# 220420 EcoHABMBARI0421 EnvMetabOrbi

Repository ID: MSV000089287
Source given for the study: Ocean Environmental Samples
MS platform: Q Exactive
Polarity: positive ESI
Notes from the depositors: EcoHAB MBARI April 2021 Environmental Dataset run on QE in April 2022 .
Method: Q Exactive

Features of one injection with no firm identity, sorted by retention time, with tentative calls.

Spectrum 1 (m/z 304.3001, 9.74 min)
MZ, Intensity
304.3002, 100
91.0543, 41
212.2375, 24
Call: [M]+ of C21H38N: Benzododecinium, CCCCCCCCCCCC[N+](C)(C)Cc1ccccc1, or an isomer much like it. Likely class: Benzene and substituted derivatives.
Chance of each structure for C21H38N [M]+: Benzododecinium, CCCCCCCCCCCC[N+](C)(C)Cc1ccccc1 (97%) | not listed (3%)
Peak assignments: 91.0543: C7H7+ | 212.2375: C14H30N+ (loss of C7H8) | 304.3002: C21H38N+ (precursor)

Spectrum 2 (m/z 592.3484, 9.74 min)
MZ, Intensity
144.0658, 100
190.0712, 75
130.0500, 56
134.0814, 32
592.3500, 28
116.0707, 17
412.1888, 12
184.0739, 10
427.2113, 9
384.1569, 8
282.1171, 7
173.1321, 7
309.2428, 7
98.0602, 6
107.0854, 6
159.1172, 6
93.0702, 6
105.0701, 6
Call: Fragments with one fitting formula: 159.1172 C12H15+, 144.0658 C6H10NO3+, 134.0814 C5H12NO3+, 130.0500 C5H8NO3+, 116.0707 C5H10NO2+, 107.0854 C8H11+, 105.0701 C8H9+, 98.0602 C5H8NO+, 93.0702 C7H9+.

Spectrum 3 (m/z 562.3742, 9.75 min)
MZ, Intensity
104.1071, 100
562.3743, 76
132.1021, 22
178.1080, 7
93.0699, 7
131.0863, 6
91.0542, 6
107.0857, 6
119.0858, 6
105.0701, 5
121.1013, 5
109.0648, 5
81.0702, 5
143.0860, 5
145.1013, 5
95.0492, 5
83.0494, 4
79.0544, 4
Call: Tentatively LDGCC 22:6, CCC=CCC=CCC=CCC=CCC=CCC=CCCC(=O)OCC(O)COC(OCC[N+](C)(C)C)C(=O)[O-] or a related isomer (C32H51NO7, [M+H]+).
Chance of each structure for C32H51NO7 [M+H]+: LDGCC 22:6, CCC=CCC=CCC=CCC=CCC=CCC=CCCC(=O)OCC(O)COC(OCC[N+](C)(C)C)C(=O)[O-] (62%) | CCC=CCC=CCC=CCC=CCC=CCC=CCCC(=O)OC(CO)COC(OCC[N+](C)(C)C)C(=O)[O-] (in silico) (3%) | not listed (35%)
Peak assignments: 79.0544: C6H7+ | 81.0702: C6H9+ | 83.0494: C5H7O+ | 91.0542: C7H7+ | 93.0699: C7H9+ | 95.0492: C6H7O+ | 104.1071: C5H14NO+ | 105.0701: C8H9+ | 107.0857: C8H11+ | 109.0648: C7H9O+ | 119.0858: C9H11+ | 121.1013: C9H13+ | 131.0863: C10H11+ | 132.1021: C6H14NO2+ | 143.0860: C11H11+ | 145.1013: C11H13+ | 178.1080: C7H16NO4+ | 562.3743: C32H52NO7+ (precursor)

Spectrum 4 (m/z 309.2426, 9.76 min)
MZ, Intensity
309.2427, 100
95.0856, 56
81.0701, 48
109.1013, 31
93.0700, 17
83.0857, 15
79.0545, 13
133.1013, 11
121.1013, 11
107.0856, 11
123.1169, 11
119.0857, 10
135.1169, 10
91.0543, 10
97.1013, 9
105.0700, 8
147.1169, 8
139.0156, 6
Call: A weak lead: MG 16:2, C19H34O4, [M+H-H2O]+.
Peak assignments: 79.0545: C6H7+ | 81.0701: C6H9+ | 83.0857: C6H11+ | 91.0543: C7H7+ | 93.0700: C7H9+ | 95.0856: C7H11+ | 97.1013: C7H13+ | 105.0700: C8H9+ | 107.0856: C8H11+ | 109.1013: C8H13+ | 119.0857: C9H11+ | 121.1013: C9H13+ | 123.1169: C9H15+ | 133.1013: C10H13+ | 135.1169: C10H15+ | 147.1169: C11H15+ | 309.2427: C19H33O3+ (precursor)

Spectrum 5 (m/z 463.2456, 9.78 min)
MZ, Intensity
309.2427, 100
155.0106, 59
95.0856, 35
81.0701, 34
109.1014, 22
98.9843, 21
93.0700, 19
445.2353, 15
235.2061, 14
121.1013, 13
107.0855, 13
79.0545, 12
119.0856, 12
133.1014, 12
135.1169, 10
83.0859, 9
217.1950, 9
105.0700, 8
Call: Tentative composition C22H40O8P+.
Peak assignments: 79.0545: C6H7+ | 81.0701: C6H9+ | 83.0859: C6H11+ | 93.0700: C7H9+ | 95.0856: C7H11+ | 98.9843: H4O4P+ | 105.0700: C8H9+ | 107.0855: C8H11+ | 109.1014: C8H13+ | 119.0856: C9H11+ | 121.1013: C9H13+ | 133.1014: C10H13+ | 135.1169: C10H15+ | 155.0106: C3H8O5P+ | 217.1950: C16H25+ | 235.2061: C16H27O+ | 309.2427: C19H33O3+ | 445.2353: C22H38O7P+ (loss of H2O)

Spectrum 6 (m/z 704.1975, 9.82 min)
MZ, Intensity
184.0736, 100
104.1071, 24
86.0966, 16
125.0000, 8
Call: Fragments with one fitting formula: 104.1071 C5H14NO+, 86.0966 C5H12N+. Commonly read as 104.1071 (choline), though other structures fit.

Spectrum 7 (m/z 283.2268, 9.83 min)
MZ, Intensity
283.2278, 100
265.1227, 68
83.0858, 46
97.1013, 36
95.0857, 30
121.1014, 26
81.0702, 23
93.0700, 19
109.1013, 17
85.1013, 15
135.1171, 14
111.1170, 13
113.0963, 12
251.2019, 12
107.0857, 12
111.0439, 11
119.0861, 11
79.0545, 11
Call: Composition C17H31O3+; not identified further.
Peak assignments: 79.0545: C6H7+ | 81.0702: C6H9+ | 83.0858: C6H11+ | 85.1013: C6H13+ | 93.0700: C7H9+ | 95.0857: C7H11+ | 97.1013: C7H13+ | 107.0857: C8H11+ | 109.1013: C8H13+ | 111.0439: C6H7O2+ | 111.1170: C8H15+ | 113.0963: C7H13O+ | 119.0861: C9H11+ | 121.1014: C9H13+ | 135.1171: C10H15+ | 283.2278: C17H31O3+ (precursor)

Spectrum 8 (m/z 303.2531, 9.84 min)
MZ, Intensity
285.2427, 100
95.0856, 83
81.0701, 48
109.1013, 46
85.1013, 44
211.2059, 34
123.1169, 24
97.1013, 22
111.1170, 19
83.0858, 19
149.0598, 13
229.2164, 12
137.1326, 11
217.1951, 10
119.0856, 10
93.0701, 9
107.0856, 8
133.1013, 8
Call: A weak lead: MG 14:0, C17H34O4, [M+H]+.
Peak assignments: 81.0701: C6H9+ | 83.0858: C6H11+ | 85.1013: C6H13+ | 93.0701: C7H9+ | 95.0856: C7H11+ | 97.1013: C7H13+ | 107.0856: C8H11+ | 109.1013: C8H13+ | 111.1170: C8H15+ | 119.0856: C9H11+ | 123.1169: C9H15+ | 133.1013: C10H13+ | 137.1326: C10H17+ | 211.2059: C14H27O+ (loss of C3H8O3) | 217.1951: C16H25+ (loss of CH10O4) | 229.2164: C14H29O2+ (loss of C3H6O2) | 285.2427: C17H33O3+ (loss of H2O)

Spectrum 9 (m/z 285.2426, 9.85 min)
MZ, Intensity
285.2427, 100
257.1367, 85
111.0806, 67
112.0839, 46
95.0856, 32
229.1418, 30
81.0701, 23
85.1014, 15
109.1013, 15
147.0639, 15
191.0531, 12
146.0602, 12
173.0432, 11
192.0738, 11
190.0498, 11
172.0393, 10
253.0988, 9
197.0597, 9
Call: Composition C17H33O3+; not identified further. A better scan would help confirm this.

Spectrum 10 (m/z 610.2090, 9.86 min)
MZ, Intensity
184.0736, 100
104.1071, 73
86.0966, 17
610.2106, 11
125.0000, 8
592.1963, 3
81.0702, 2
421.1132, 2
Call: Fragments with one fitting formula: 104.1071 C5H14NO+, 86.0966 C5H12N+. Commonly read as 104.1071 (choline), though other structures fit. Candidate ion formulas, none certain: C35H32NO9+ (score 0.46, explains 86%).

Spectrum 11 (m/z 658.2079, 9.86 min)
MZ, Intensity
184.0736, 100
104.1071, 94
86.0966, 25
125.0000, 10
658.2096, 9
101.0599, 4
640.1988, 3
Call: Fragments with one fitting formula: 104.1071 C5H14NO+, 86.0966 C5H12N+. Commonly read as 104.1071 (choline), though other structures fit.

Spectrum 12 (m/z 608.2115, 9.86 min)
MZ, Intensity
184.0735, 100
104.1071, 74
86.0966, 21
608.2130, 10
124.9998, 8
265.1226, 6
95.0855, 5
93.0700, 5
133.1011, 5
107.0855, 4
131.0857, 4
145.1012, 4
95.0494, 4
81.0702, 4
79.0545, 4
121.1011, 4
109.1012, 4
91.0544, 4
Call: Candidate ion formulas, none certain: C25H39NO14P+ (score 0.63, explains 100%); C32H34NO11+ (score 0.31, explains 95%). Under C25H39NO14P+: main product ions: 265.1226 C18H17O2+, 184.0735 C5H15NO4P+, 145.1012 C11H13+, 133.1011 C10H13+, 131.0857 C10H11+, 124.9998 C2H6O4P+, 107.0855 C8H11+, 104.1071 C5H14NO+, 95.0855 C7H11+, 95.0494 C6H7O+, 93.0700 C7H9+, 86.0966 C5H12N+, 81.0702 C6H9+, 79.0545 C6H7+.

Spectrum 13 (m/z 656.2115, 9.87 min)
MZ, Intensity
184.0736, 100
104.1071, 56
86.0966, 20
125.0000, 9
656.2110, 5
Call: Fragments with one fitting formula: 104.1071 C5H14NO+, 86.0966 C5H12N+. Commonly read as 104.1071 (choline), though other structures fit. Candidate ion formulas, none certain: C29H39NO14P+ (score 0.46, explains 100%).

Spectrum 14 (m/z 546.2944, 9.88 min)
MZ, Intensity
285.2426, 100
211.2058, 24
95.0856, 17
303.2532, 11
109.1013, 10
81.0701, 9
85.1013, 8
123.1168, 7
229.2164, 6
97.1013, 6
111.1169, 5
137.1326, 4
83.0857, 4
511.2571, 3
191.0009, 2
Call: A weak lead: SQMG 14:0, C23H44O11S, [M+NH4]+.
Peak assignments: 81.0701: C6H9+ | 85.1013: C6H13+ | 95.0856: C7H11+ | 97.1013: C7H13+ | 109.1013: C8H13+ | 111.1169: C8H15+ | 123.1168: C9H15+ | 211.2058: C14H27O+ | 229.2164: C14H29O2+ | 285.2426: C17H33O3+ | 303.2532: C17H35O4+

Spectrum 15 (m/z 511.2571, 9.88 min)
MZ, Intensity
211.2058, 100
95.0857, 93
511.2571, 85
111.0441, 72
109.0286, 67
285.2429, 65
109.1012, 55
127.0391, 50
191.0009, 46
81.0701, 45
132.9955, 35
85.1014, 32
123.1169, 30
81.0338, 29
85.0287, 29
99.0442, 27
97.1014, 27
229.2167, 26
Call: Likely the lipid SQMG 14:0 (C23H44O11S, [M+H-H2O]+).
Peak assignments: 81.0338: C5H5O+ | 81.0701: C6H9+ | 85.0287: C4H5O2+ | 85.1014: C6H13+ | 95.0857: C7H11+ | 97.1014: C7H13+ | 99.0442: C5H7O2+ | 109.0286: C6H5O2+ | 109.1012: C8H13+ | 111.0441: C6H7O2+ | 123.1169: C9H15+ | 127.0391: C6H7O3+ | 132.9955: C4H5O3S+ | 191.0009: C6H7O5S+ | 211.2058: C14H27O+ | 229.2167: C14H29O2+ | 285.2429: C17H33O3+ | 511.2571: C23H43O10S+ (precursor)

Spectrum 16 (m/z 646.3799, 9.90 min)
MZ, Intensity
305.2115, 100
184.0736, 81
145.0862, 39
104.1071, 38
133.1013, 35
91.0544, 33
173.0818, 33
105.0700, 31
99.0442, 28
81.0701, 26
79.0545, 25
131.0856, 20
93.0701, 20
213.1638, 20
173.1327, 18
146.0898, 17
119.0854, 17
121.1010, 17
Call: Fragments with one fitting formula: 173.1327 C13H17+, 145.0862 C7H13O3+, 133.1013 C10H13+, 131.0856 C10H11+, 121.1010 C9H13+, 119.0854 C9H11+, 105.0700 C8H9+, 104.1071 C5H14NO+, 99.0442 C5H7O2+, 93.0701 C7H9+, 91.0544 C7H7+, 81.0701 C6H9+, 79.0545 C6H7+. Commonly read as 104.1071 (choline), 91.0544 (benzyl or tropylium), though other structures fit.

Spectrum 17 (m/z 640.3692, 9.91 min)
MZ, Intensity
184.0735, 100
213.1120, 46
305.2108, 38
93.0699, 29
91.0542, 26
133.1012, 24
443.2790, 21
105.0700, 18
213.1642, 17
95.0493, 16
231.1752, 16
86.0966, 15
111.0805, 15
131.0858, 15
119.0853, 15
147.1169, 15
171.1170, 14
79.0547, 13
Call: Candidate ion formulas, none certain: C33H54NO11+ (score 0.78, explains 100%). Under C33H54NO11+: fragments: 443.2790 C27H39O5+, 305.2108 C19H29O3+, 231.1752 C16H23O+, 213.1642 C16H21+, 213.1120 C11H17O4+, 171.1170 C13H15+, 147.1169 C11H15+, 133.1012 C10H13+, 131.0858 C10H11+, 119.0853 C9H11+, 111.0805 C7H11O+, 105.0700 C8H9+, 95.0493 C6H7O+, 93.0699 C7H9+, 91.0542 C7H7+, 79.0547 C6H7+.

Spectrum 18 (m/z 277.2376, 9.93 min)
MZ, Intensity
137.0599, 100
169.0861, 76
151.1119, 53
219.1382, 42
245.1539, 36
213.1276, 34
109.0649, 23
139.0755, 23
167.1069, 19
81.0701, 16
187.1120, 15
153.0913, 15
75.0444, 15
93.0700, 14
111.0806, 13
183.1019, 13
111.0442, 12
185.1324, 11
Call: Tentative composition C15H33O4+.

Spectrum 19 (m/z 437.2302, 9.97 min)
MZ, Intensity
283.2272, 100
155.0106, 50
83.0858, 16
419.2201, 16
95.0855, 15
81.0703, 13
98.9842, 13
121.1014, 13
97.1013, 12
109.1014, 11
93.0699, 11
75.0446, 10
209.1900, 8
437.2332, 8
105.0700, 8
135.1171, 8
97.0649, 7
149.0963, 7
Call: Tentative composition C20H38O8P+.
Peak assignments: 75.0446: C3H7O2+ | 81.0703: C6H9+ | 83.0858: C6H11+ | 93.0699: C7H9+ | 95.0855: C7H11+ | 97.0649: C6H9O+ | 97.1013: C7H13+ | 98.9842: H4O4P+ | 105.0700: C8H9+ | 109.1014: C8H13+ | 121.1014: C9H13+ | 135.1171: C10H15+ | 149.0963: C10H13O+ | 155.0106: C3H8O5P+ | 209.1900: C14H25O+ | 283.2272: C17H31O3+ | 419.2201: C20H36O7P+ (loss of H2O) | 437.2332: C20H38O8P+ (precursor)

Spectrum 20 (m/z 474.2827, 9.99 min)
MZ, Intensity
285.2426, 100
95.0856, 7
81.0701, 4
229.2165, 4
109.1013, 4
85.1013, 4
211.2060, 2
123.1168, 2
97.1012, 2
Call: Likely the lipid LPG 14:0 (C20H41O9P, [M+NH4]+).
Peak assignments: 81.0701: C6H9+ | 95.0856: C7H11+ | 285.2426: C17H33O3+

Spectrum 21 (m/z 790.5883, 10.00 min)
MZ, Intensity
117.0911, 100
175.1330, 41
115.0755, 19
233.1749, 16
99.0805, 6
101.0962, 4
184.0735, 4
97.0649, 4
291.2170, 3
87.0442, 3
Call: Likely CC(O)COC(C)COC(C)COC(C)COC(C)COC(C)COC(C)COC(C)COC(C)COC(C)COC(C)COC(C)COC(C)CO (C39H80O14, [M+NH4]+). Likely class: Organooxygen compounds.
Chance of each structure for C39H80O14 [M+NH4]+: CC(O)COC(C)COC(C)COC(C)COC(C)COC(C)COC(C)COC(C)COC(C)COC(C)COC(C)COC(C)COC(C)CO (76%) | not listed (24%)
Peak assignments: 97.0649: C6H9O+ | 99.0805: C6H11O+ | 101.0962: C6H13O+ | 115.0755: C6H11O2+ | 117.0911: C6H13O2+ | 175.1330: C9H19O3+ | 233.1749: C12H25O4+

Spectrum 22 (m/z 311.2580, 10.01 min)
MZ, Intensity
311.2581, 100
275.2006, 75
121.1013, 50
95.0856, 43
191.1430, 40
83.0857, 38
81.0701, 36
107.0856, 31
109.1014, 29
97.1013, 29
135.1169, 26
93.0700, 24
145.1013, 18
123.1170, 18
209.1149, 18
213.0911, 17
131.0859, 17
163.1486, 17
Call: Composition C19H35O3+; not identified further.
Peak assignments: 81.0701: C6H9+ | 83.0857: C6H11+ | 93.0700: C7H9+ | 95.0856: C7H11+ | 97.1013: C7H13+ | 107.0856: C8H11+ | 109.1014: C8H13+ | 121.1013: C9H13+ | 123.1170: C9H15+ | 131.0859: C10H11+ | 135.1169: C10H15+ | 145.1013: C11H13+ | 163.1486: C12H19+ | 311.2581: C19H35O3+ (precursor)

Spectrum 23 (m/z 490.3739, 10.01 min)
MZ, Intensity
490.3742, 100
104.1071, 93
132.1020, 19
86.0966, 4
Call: Likely LDGCC 16:0, CCCCCCCCCCCCCCCC(=O)OCC(O)COC(OCC[N+](C)(C)C)C(=O)[O-] or a close isomer (C26H51NO7, [M+H]+).
Chance of each structure for C26H51NO7 [M+H]+: LDGCC 16:0, CCCCCCCCCCCCCCCC(=O)OCC(O)COC(OCC[N+](C)(C)C)C(=O)[O-] (84%) | not listed (16%)
Peak assignments: 104.1071: C5H14NO+ | 132.1020: C6H14NO2+ | 490.3742: C26H52NO7+ (precursor)

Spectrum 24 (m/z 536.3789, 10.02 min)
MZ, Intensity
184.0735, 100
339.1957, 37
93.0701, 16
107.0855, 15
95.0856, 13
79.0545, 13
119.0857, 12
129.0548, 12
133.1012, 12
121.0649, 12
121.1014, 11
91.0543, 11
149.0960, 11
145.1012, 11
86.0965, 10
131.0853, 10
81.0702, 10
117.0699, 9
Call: Fragments with one fitting formula: 149.0960 C10H13O+, 145.1012 C11H13+, 133.1012 C10H13+, 131.0853 C10H11+, 129.0548 C6H9O3+, 121.1014 C9H13+, 121.0649 C8H9O+, 119.0857 C9H11+, 117.0699 C9H9+, 107.0855 C8H11+, 95.0856 C7H11+, 93.0701 C7H9+, 91.0543 C7H7+, 86.0965 C5H12N+, 81.0702 C6H9+, 79.0545 C6H7+.

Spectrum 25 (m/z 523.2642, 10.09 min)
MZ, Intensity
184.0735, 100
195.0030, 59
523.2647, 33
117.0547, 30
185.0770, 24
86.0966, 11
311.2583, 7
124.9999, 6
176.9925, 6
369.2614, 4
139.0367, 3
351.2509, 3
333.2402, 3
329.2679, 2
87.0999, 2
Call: Fragments with one fitting formula: 117.0547 C5H9O3+, 86.0966 C5H12N+.
